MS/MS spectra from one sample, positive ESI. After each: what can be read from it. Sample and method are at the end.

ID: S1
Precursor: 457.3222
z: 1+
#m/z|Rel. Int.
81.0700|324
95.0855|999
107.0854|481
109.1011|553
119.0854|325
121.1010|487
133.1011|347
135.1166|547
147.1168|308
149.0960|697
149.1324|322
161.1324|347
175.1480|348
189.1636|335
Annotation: By mass alone: 161.1324 C12H17+, 149.1324 C11H17+, 147.1168 C11H15+, 135.1166 C10H15+, 133.1011 C10H13+, 121.1010 C9H13+, 119.0854 C9H11+, 109.1011 C8H13+, 107.0854 C8H11+, 95.0855 C7H11+, 81.0700 C6H9+. Tentative formulas, best first: C31H41N2O+ 0.11. Retention time: 307 s.

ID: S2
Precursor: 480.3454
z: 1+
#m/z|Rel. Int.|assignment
67.0545|64|C5H7+
69.0702|66|C5H9+
71.0858|68|C5H11+
81.0700|153|C6H9+
83.0855|57|C6H11+
93.0700|108|C7H9+
95.0855|142|C7H11+
104.1070|698|C5H14NO+
109.1010|69|C8H13+
123.1164|96|C9H15+
149.0960|999|C10H13O+
149.1323|59|C11H17+
184.0734|123|C5H15NO4P+
444.3307|58|
Annotation: A weak lead: LPC O-16:1, C24H50NO6P, [M+H]+. This scan alone may not settle the call. Retention time: 304 s.

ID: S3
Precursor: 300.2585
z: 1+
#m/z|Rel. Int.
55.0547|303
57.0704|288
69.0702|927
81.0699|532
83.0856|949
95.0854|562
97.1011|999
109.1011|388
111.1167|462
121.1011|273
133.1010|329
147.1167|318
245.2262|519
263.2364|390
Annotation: By mass alone: 97.1011 C7H13+, 95.0854 C7H11+, 83.0856 C6H11+, 81.0699 C6H9+, 69.0702 C5H9+, 57.0704 C4H9+, 55.0547 C4H7+. Retention time: 280 s.

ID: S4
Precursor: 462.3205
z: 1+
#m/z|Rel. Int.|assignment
81.0699|28|
95.0856|56|C7H11+
121.1011|28|
133.1012|22|
272.2005|73|C18H26NO+
290.2106|999|C18H28NO2+
291.2142|219|
362.2329|89|C21H32NO4+
462.3216|220|C27H44NO5+ precursor
Annotation: Tentative composition C27H44NO5+. Retention time: 256 s.

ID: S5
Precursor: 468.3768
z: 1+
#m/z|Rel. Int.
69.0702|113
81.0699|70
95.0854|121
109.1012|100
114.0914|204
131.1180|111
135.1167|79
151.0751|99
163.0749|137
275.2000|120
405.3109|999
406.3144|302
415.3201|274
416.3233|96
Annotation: By mass alone: 135.1167 C10H15+, 109.1012 C8H13+, 95.0854 C7H11+, 81.0699 C6H9+, 69.0702 C5H9+. Retention time: 294 s.

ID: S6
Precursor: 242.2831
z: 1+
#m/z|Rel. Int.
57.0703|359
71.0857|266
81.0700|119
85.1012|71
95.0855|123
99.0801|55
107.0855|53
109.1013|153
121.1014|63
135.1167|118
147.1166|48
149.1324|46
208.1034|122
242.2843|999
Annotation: Composition C16H36N+; not identified further. Retention time: 295 s.

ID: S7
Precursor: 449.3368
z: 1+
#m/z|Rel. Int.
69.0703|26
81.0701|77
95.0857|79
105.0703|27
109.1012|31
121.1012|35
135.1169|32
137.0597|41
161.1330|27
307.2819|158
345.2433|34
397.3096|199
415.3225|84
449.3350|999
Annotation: By mass alone: 161.1330 C12H17+, 135.1169 C10H15+, 121.1012 C9H13+, 109.1012 C8H13+, 105.0703 C8H9+, 95.0857 C7H11+, 81.0701 C6H9+, 69.0703 C5H9+. Retention time: 292 s.

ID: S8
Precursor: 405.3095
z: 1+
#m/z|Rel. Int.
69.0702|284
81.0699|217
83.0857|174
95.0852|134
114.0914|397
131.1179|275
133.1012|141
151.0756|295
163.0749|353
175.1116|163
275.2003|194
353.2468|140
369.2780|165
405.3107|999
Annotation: By mass alone: 133.1012 C10H13+, 95.0852 C7H11+, 83.0857 C6H11+, 81.0699 C6H9+, 69.0702 C5H9+. Tentative formulas, best first: C24H41N2O3+ 0.36. Retention time: 294 s.

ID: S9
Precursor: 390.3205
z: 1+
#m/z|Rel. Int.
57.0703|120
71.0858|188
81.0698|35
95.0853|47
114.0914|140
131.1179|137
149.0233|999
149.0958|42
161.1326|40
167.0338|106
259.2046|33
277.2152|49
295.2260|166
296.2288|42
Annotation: Composition C21H44NO5+; not identified further. This scan alone may not settle the call. Retention time: 294 s.

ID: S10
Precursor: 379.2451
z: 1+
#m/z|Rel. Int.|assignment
55.0759|26|
57.8901|28|
69.0701|63|C5H9+
71.0857|29|C5H11+
81.0698|119|C6H9+
93.0695|33|C7H9+
95.0855|42|C7H11+
107.0854|56|C8H11+
125.0962|40|C8H13O+
157.1524|33|
304.9558|38|
379.2451|999|C20H36NaO5+ precursor
Annotation: Tentative composition C20H36NaO5+. Another ion of the same compound would help confirm this. Retention time: 293 s.

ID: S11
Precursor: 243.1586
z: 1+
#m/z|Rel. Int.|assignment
81.0700|152|C6H9+
91.0541|67|C7H7+
105.0698|114|C8H9+
119.0854|104|C9H11+
123.1167|149|C9H15+
147.1167|734|C11H15+ (C2H8O4 lost)
148.1199|94|
157.1011|116|C12H13+ (CH10O4 lost)
165.1272|368|C11H17O+ (C2H6O3 lost)
175.1116|199|C12H15O+ (CH8O3 lost)
193.1222|140|C12H17O2+ (CH6O2 lost)
211.1323|76|C12H19O3+ (CH4O lost)
229.1433|999|C12H21O4+ (CH2 lost)
230.1467|158|
Annotation: A weak lead: FA 12:2;O2 methyl ester, C13H22O4, [M+H]+. Retention time: 262 s.

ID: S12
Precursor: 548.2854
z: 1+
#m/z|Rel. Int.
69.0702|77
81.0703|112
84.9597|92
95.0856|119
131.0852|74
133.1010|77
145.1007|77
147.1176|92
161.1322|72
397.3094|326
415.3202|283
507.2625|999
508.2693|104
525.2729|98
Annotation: By mass alone: 161.1322 C12H17+, 147.1176 C11H15+, 145.1007 C11H13+, 133.1010 C10H13+, 131.0852 C10H11+, 95.0856 C7H11+, 81.0703 C6H9+, 69.0702 C5H9+. Retention time: 277 s.

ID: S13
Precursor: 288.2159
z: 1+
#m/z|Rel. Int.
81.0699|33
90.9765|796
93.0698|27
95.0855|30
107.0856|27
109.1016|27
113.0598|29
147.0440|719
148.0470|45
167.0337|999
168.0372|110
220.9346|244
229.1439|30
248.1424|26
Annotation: Tentative composition C15H30NO4+. This scan alone may not settle the call. Retention time: 261 s.

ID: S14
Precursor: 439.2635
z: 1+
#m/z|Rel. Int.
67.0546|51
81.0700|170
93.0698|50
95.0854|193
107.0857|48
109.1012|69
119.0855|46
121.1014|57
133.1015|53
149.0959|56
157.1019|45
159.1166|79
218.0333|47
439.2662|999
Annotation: By mass alone: 159.1166 C12H15+, 157.1019 C12H13+, 133.1015 C10H13+, 121.1014 C9H13+, 119.0855 C9H11+, 109.1012 C8H13+, 107.0857 C8H11+, 95.0854 C7H11+, 93.0698 C7H9+, 81.0700 C6H9+, 67.0546 C5H7+. Tentative formulas, best first: C19H39N2O9+ 0.12. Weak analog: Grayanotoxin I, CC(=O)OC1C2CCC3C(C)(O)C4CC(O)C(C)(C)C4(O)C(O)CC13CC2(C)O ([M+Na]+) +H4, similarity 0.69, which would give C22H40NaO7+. Retention time: 248 s.

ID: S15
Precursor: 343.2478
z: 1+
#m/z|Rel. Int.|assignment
67.0546|178|C5H7+
81.0699|383|C6H9+
93.0699|242|C7H9+
95.0854|317|C7H11+
105.0336|307|C7H5O+
107.0853|205|C8H11+
109.1009|297|C8H13+
121.1012|252|C9H13+
163.0751|409|C10H11O2+
167.1067|185|C10H15O2+
240.2319|999|
241.2345|189|
275.1998|584|C18H27O2+ (CH8O3 lost)
293.2106|883|C18H29O3+ (CH6O2 lost)
Annotation: C19H35O5+; most likely C19H34O5 as [M+H]+. No structure assigned. Retention time: 259 s.

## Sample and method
Species: Mus musculus
Mass spectrometer: Q Exactive
Strain: C57BL/6N
Method: C18 UHPLC, Q Exactive, positive mode
Material: feces
Dataset: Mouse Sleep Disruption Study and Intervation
Tags: Sleep Disruption
Accession: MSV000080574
